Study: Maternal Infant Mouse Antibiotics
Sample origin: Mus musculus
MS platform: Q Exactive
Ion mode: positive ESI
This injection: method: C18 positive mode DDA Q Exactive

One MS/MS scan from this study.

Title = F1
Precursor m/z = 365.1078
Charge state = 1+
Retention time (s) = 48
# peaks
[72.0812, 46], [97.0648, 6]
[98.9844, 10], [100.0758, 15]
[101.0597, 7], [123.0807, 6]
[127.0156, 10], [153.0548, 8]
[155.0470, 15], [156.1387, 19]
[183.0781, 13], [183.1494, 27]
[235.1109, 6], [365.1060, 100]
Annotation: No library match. No formula scored well. By mass alone: 156.1387 C9H18NO+, 153.0548 C8H9O3+, 123.0807 C8H11O+, 101.0597 C5H9O2+, 100.0758 C5H10NO+, 97.0648 C6H9O+, 72.0812 C4H10N+.
